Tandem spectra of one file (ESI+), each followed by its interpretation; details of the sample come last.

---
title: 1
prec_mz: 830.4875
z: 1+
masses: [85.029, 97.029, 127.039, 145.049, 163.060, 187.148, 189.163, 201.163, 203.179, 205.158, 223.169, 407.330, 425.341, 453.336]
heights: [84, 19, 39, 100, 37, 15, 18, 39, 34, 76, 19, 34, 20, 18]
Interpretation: Tentatively CC1(C)CCC2(C(=O)OC3OC(CO)C(O)C(O)C3OC3OC(CO)C(O)C(O)C3O)CCC3(C)C(=CCC4C5(C)CC(O)C(O)C(C)(C)C5CCC43C)C2C1O or a related isomer (C42H68O15, [M+NH4]+). Class: Prenol lipids. Estimated probability 0.52. It comes off at 307 s.
Chance of each structure for C42H68O15 [M+NH4]+: CC1(C)CCC2(C(=O)OC3OC(CO)C(O)C(O)C3OC3OC(CO)C(O)C(O)C3O)CCC3(C)C(=CCC4C5(C)CC(O)C(O)C(C)(C)C5CCC43C)C2C1O: 33% | CC1(C)CCC2(C(=O)OC3OC(COC4OC(CO)C(O)C(O)C4O)C(O)C(O)C3O)CCC3(C)C(=CCC4C5(C)CC(O)C(O)C(C)(C)C5CCC43C)C2C1O: 3% | something else: 64%

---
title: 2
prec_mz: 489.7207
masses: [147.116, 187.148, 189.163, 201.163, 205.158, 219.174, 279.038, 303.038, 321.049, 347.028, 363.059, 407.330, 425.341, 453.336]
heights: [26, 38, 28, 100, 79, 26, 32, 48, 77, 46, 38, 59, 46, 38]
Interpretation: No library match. No confident formula. Small ions: 147.116 C11H15+. It comes off at 319 s.

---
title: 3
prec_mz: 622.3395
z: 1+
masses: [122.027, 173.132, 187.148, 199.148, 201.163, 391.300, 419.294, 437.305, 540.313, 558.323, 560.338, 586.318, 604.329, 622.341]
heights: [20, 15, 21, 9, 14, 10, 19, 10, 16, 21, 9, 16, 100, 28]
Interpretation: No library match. Formula candidates: C33H52NO8S+ (100% of fragment height). Precursor loses H2O to 604.329, 2 H2O to 586.318, CH2O2 + H2O to 558.323. Small ions: 173.132 C13H17+. It comes off at 354 s.

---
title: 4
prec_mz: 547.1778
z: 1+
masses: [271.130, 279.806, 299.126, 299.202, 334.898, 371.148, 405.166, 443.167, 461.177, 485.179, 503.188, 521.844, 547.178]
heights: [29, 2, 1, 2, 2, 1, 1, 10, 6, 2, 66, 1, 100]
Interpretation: Tentative composition C25H32NaO12+. Estimated probability 0.80. It comes off at 360 s.

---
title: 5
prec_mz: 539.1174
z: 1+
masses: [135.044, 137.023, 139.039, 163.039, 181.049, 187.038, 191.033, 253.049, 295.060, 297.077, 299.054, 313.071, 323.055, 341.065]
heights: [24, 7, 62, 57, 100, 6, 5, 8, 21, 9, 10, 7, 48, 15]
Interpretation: C27H23O12+; most likely C27H22O12 as [M+H]+. No structure assigned. Estimated probability 0.98. It comes off at 354 s.
Chance of each structure for C27H22O12 [M+H]+: Clinopodic acid C, O=C(C=Cc1ccc2c(c1)OC(C(=O)O)C(c1ccc(O)c(O)c1)O2)OC(Cc1ccc(O)c(O)c1)C(=O)O: 26% | O=C(C=Cc1ccc2c(c1)OC(c1ccc(O)c(O)c1)C(C(=O)O)O2)OC(Cc1ccc(O)c(O)c1)C(=O)O: 5% | O=C(C=Cc1ccc(OC(=Cc2ccc(O)c(O)c2)C(=O)O)c(O)c1)OC(Cc1ccc(O)cc1O)C(=O)O: 4% | O=C(O)C=Cc1ccc(O)c2c1C(C(=O)OC(Cc1ccc(O)c(O)c1)C(=O)O)C(c1ccc(O)c(O)c1)O2: 4% | something else: 61%

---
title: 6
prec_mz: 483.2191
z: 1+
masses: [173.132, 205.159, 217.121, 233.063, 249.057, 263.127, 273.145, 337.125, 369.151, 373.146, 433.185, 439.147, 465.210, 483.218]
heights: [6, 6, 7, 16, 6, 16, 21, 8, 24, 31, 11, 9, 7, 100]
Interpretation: Tentative composition C22H36NaO10+. This scan alone may not settle the call. Estimated probability 0.71. It comes off at 310 s.

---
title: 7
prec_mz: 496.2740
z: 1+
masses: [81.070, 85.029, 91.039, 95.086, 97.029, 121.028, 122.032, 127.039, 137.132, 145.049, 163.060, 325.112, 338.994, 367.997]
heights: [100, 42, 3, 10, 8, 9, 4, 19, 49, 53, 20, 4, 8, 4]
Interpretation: Tentatively Jasminoside N, CC(C)=CCCC(C)=CCOC1OC(COC2OC(CO)C(O)C(O)C2O)C(O)C(O)C1O or a related isomer (C22H38O11, [M+NH4]+). Estimated probability 0.51. It comes off at 307 s.
Chance of each structure for C22H38O11 [M+NH4]+: Jasminoside N, CC(C)=CCCC(C)=CCOC1OC(COC2OC(CO)C(O)C(O)C2O)C(O)C(O)C1O: 12% | C=CC(C)(CCC=C(C)C)OC1OC(CO)C(OC2OC(CO)C(O)C(O)C2O)C(O)C1O: 9% | CC(C)=CCCC(C)=CCOC1OC(CO)C(OC2OC(CO)C(O)C(O)C2O)C(O)C1O: 6% | C=CC(C)(CCC=C(C)C)OC1OC(COC2OC(CO)C(O)C(O)C2O)C(O)C(O)C1O (in silico): 3% | something else: 70%

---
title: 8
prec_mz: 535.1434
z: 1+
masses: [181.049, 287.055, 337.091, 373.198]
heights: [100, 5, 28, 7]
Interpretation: Tentative composition C25H27O13+. Estimated probability 0.84. It comes off at 298 s.
Chance of each structure for C25H26O13 [M+H]+: COc1cc(C(=O)OC2C=C(C(=O)O)CC(O)C2OC(=O)c2cc(OC)c(O)c(OC)c2)cc(OC)c1O: 24% | COc1cc(C(=O)OC2CC(C(=O)O)=CC(O)C2OC(=O)c2cc(OC)c(O)c(OC)c2)cc(OC)c1O: 12% | COc1cc(C(=O)OC2C=C(C(=O)O)CC(OC(=O)c3cc(OC)c(O)c(OC)c3)C2O)cc(OC)c1O: 4% | something else: 60%

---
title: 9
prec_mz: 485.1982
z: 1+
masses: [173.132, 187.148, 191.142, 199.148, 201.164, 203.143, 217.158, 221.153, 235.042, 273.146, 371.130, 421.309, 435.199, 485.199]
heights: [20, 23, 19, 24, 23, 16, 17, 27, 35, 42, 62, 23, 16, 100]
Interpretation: Tentative composition C21H34NaO11+. This ion alone may not settle the call. Estimated probability 0.74. It comes off at 289 s.

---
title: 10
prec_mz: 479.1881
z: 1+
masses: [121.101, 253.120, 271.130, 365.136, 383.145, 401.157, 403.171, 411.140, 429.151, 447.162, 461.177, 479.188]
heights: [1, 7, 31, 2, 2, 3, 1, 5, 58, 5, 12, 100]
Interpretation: C22H32NaO10+; most likely C22H32O10 as [M+Na]+. No structure assigned. Estimated probability 0.71. It comes off at 312 s.

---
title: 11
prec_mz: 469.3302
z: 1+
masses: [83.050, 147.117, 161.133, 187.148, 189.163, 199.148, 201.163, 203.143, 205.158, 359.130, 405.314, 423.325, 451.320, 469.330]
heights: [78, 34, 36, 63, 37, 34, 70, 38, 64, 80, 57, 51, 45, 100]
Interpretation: The ion is C30H45O4+. Class: Prenol lipids. Estimated probability 1.00. It comes off at 296 s.

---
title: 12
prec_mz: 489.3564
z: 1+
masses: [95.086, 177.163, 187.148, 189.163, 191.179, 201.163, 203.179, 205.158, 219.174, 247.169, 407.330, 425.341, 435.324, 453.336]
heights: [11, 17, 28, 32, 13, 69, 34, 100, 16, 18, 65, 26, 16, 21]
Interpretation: [M+H]+ of C30H48O5; probably euscaphic acid, CC1CCC2(C(=O)O)CCC3(C)C(=CCC4C5(C)CC(O)C(O)C(C)(C)C5CCC43C)C2C1(C)O or a near isomer. Class: Prenol lipids. Estimated probability 0.89. It comes off at 368 s.
Chance of each structure for C30H48O5 [M+H]+: euscaphic acid, CC1CCC2(C(=O)O)CCC3(C)C(=CCC4C5(C)CC(O)C(O)C(C)(C)C5CCC43C)C2C1(C)O: 24% | arjunic acid, CC1(C)CCC2(C(=O)O)CCC3(C)C(=CCC4C5(C)CC(O)C(O)C(C)(C)C5CCC43C)C2C1O: 7% | CC(C(=O)O)C1(O)CCC2C3=CCC4C5(C)CC(O)C(O)C(C)(C)C5CCC4(C)C3(C)CCC21C: 4% | CC1(C)CCC2(C(=O)O)CCC3(C)C(=CCC4C5(C)CC(O)C(O)C(C)(C)C5CCC43C)C2(O)C1: 4% | something else: 61%

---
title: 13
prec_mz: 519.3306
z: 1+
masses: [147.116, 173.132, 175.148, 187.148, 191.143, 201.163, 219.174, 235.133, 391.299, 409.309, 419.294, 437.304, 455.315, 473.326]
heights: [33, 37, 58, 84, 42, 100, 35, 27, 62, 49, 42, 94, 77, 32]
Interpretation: [M+H]+ of C30H46O7; probably CC1(C)CCC2(C(=O)O)CCC3(C)C(=CCC4C5(C)CC(O)C(O)C(C)(C(=O)O)C5CCC43C)C2C1O or a near isomer. Class: Prenol lipids. Estimated probability 0.71. It comes off at 328 s.

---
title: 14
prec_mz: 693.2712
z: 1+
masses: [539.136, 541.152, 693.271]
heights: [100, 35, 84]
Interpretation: Tentative composition C32H46NaO15+. This ion alone may not settle the call. Estimated probability 0.75. It comes off at 304 s.

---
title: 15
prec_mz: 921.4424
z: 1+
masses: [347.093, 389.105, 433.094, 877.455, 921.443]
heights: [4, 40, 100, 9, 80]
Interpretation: Tentative composition C45H70NaO18+. Estimated probability 0.65. It comes off at 315 s.

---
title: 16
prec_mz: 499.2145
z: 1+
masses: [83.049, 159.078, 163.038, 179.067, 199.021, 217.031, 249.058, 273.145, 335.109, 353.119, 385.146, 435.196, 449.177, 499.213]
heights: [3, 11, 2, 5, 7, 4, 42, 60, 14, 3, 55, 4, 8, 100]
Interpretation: C22H36NaO11+; most likely C22H36O11 as [M+Na]+. No structure assigned. This scan alone may not settle the call. Estimated probability 0.80. It comes off at 310 s.
Chance of each structure for C22H36O11 [M+Na]+: C=CC(C)(CCC=C(C)CO)OC1OC(COC(=O)CC(C)(O)CC(=O)O)C(O)C(O)C1O (in silico): 10% | something else: 90%

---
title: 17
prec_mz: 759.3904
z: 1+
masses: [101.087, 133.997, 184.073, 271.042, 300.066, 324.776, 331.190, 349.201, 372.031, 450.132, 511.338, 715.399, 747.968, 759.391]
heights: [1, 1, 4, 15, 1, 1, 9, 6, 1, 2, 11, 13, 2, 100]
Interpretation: Tentative composition C41H59O13+. This scan alone may not settle the call. It comes off at 368 s.

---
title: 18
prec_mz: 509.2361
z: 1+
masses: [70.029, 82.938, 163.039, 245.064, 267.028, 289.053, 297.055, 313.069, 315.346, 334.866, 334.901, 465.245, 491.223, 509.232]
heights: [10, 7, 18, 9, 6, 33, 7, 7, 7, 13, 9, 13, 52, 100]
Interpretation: C24H38NaO10+; most likely C24H38O10 as [M+Na]+. No structure assigned. This scan alone may not settle the call. Estimated probability 0.70. It comes off at 378 s.

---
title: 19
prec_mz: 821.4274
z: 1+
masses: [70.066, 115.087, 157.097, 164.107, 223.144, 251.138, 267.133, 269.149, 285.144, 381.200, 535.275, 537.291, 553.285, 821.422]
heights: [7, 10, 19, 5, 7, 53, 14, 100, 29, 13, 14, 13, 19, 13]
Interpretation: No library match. No confident formula. Small ions: 115.087 C5H11N2O+, 70.066 C4H8N+. It comes off at 298 s.

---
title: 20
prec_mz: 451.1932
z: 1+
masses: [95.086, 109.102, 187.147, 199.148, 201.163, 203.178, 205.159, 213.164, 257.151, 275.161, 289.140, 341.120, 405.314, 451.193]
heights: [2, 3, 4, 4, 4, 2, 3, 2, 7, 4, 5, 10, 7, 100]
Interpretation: Tentative composition C30H27O4+. Possibly formed in the source. It comes off at 337 s.

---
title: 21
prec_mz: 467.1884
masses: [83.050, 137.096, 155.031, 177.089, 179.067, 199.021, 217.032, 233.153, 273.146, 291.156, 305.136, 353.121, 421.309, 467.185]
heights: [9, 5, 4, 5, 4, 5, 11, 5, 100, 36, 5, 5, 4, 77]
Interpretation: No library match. Formula candidates: C21H32NaO10+ (88% of fragment height). Precursor loses C6H8O6 to 291.156. Small ions: 83.050 C5H7O+. It comes off at 305 s.

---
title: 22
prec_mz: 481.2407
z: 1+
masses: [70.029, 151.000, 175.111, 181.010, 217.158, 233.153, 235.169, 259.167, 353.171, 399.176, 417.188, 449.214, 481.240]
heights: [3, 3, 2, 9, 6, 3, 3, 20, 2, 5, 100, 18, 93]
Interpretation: Tentative composition C23H38NaO9+. Estimated probability 0.65. It comes off at 379 s.

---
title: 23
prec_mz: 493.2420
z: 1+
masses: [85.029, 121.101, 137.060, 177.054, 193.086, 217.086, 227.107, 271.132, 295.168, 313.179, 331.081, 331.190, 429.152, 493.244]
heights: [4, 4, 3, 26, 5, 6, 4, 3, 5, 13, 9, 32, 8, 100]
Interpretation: Tentative composition C26H37O9+. Estimated probability 0.63. It comes off at 295 s.

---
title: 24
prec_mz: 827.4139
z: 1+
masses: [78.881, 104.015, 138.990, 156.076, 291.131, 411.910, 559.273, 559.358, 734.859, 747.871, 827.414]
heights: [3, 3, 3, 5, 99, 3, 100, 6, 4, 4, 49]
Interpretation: Tentative composition C46H57N4O10+. What was isolated is the M+2 isotope of that ion. Estimated probability 0.54. It comes off at 296 s.

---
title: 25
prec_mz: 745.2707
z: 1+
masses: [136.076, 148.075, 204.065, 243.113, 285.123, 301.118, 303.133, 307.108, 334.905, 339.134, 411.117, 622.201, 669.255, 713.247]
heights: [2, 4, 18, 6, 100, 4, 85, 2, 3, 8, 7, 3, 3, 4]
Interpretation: C38H41N4O12+; most likely C38H40N4O12 as [M+H]+. No structure assigned. Class: Tetrapyrroles and derivatives. Estimated probability 0.81. It comes off at 362 s.
Chance of each structure for C38H40N4O12 [M+H]+: COC(=O)C1C(=O)c2c([nH]c(Cc3[nH]c(C=O)c(C)c3CCOC(=O)CC(=O)O)c2C)C1c1[nH]c(C=C2NC(=O)C(C3CO3)=C2C)c(C)c1CCC(=O)O (in silico): 19% | something else: 81%

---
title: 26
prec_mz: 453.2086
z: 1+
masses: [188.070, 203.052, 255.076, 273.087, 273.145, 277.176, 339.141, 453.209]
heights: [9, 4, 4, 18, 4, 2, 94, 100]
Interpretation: C21H34NaO9+; most likely C21H34O9 as [M+Na]+. No structure assigned. This scan alone may not settle the call. Estimated probability 0.91. It comes off at 298 s.

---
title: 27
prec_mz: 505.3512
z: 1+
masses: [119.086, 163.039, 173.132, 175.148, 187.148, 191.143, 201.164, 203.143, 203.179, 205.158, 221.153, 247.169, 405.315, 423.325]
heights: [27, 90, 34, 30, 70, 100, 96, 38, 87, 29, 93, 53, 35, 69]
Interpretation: Tentatively Arjungenin, CC1(C)CCC2(C(=O)O)CCC3(C)C(=CCC4C5(C)CC(O)C(O)C(C)(CO)C5CCC43C)C2C1O or a related isomer (C30H48O6, [M+H]+). Estimated probability 0.56. It comes off at 306 s.
Chance of each structure for C30H48O6 [M+H]+: Myrianthic acid, CC1CCC2(C(=O)O)CCC3(C)C(=CCC4C5(C)CC(O)C(O)C(C)(CO)C5CCC43C)C2C1(C)O: 15% | Arjungenin, CC1(C)CCC2(C(=O)O)CCC3(C)C(=CCC4C5(C)CC(O)C(O)C(C)(CO)C5CCC43C)C2C1O: 10% | 1,2,3,19-Tetrahydroxyurs-12-en-28-oic acid, CC1CCC2(C(=O)O)CCC3(C)C(=CCC4C5(C)C(O)C(O)C(O)C(C)(C)C5CCC43C)C2C1(C)O: 4% | something else: 71%

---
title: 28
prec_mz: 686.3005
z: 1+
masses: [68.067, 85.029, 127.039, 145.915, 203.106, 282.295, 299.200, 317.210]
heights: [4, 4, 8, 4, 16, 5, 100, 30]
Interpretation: Tentative composition C32H48NO15+. This scan alone may not settle the call. Estimated probability 0.73. It comes off at 372 s.
Chance of each structure for C32H44O15 [M+NH4]+: COc1cc(C2Oc3c(OC)cc(CCCO)cc3C2COC2OC(COC3OC(C)C(O)C(O)C3O)C(O)C(O)C2O)ccc1O: 6% | COc1cc(C2Oc3c(OC)cc(CCCOC4OC(CO)C(O)C(O)C4O)cc3C2COC2OC(C)C(O)C(O)C2O)ccc1O: 6% | something else: 88%

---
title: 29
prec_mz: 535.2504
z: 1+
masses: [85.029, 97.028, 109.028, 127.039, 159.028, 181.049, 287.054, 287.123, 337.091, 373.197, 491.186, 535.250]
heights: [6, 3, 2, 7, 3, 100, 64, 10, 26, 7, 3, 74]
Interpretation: Tentative composition C28H39O10+. This scan alone may not settle the call. Estimated probability 0.69. It comes off at 299 s.

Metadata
Species: Thymus praecox
Instrument: Orbitrap Fusion
Setting: botanical garden, adult live plants
Material: stem
Data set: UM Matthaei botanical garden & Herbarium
